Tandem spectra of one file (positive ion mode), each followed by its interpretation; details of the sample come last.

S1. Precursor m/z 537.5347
strong (>30%): 281.2947 [C18H37N2+] 282.2782 [C18H36NO+]
medium (5-30%): 59.0609 [C2H7N2+] 101.0710 [C4H9N2O+] 283.2821 299.3051 [C18H39N2O+] 437.3414 537.5354 [C34H69N2O2+ precursor]
weak (<5%): 57.0704 60.0449 61.0764 71.0858 81.0699 89.0597 95.0854 133.0856 254.2482 300.3082 310.3095 438.3455 497.2784
Annotation: Tentatively N-[2-(hexadecanoylamino)ethyl]hexadecanamide, CCCCCCCCCCCCCCCC(=O)NCCNC(=O)CCCCCCCCCCCCCCC or a related isomer (C34H68N2O2, [M+H]+). Elutes at 333 s.
Structure candidates for C34H68N2O2 [M+H]+, most likely first: N-[2-(hexadecanoylamino)ethyl]hexadecanamide, CCCCCCCCCCCCCCCC(=O)NCCNC(=O)CCCCCCCCCCCCCCC 66%; none of these 34%

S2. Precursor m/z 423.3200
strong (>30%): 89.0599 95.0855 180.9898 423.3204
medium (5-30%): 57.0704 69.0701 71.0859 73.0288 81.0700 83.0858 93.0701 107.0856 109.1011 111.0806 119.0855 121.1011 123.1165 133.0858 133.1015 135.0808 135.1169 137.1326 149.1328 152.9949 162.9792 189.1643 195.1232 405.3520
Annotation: By mass alone: 149.1328 C11H17+, 137.1326 C10H17+, 135.1169 C10H15+, 135.0808 C9H11O+, 133.1015 C10H13+, 123.1165 C9H15+, 121.1011 C9H13+, 119.0855 C9H11+, 111.0806 C7H11O+, 109.1011 C8H13+, 107.0856 C8H11+, 95.0855 C7H11+, 93.0701 C7H9+, 89.0599 C4H9O2+, 83.0858 C6H11+, 81.0700 C6H9+, 73.0288 C3H5O2+, 71.0859 C5H11+, 69.0701 C5H9+, 57.0704 C4H9+. Elutes at 334 s.

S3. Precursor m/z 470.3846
strong (>30%): 81.0701 [C6H9+] 119.0857 [C9H11+] 133.1013 [C10H13+] 137.0963 [C9H13O+] 141.0546 [C7H9O3+] 179.1069 [C11H15O2+] 197.1172 [C11H17O3+]
medium (5-30%): 55.0547 [C4H7+] 57.0704 [C4H9+] 79.0544 [C6H7+] 83.0857 [C6H11+] 85.0285 [C4H5O2+] 93.0700 [C7H9+] 95.0491 [C6H7O+] 95.0856 [C7H11+] 99.0440 [C5H7O2+] 105.0700 [C8H9+] 107.0857 [C8H11+] 109.1012 [C8H13+] 123.1169 [C9H15+] 135.1167 [C10H15+] 151.1118 [C10H15O+] 155.1067 [C9H15O2+] 161.0962 [C11H13O+] 177.0911 [C11H13O2+] 180.1102 195.1014 [C11H15O3+] 447.3456
Annotation: Ion C27H52NO5+, likely [M+NH4]+ of C27H48O5; structure open. Elutes at 336 s.

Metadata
Organism or sample type: Homo sapiens
Mass spectrometer: Q Exactive
Method: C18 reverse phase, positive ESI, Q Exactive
Extract: ethanol-water (9:1)
Material: arm skin swab
Time: day 7
MassIVE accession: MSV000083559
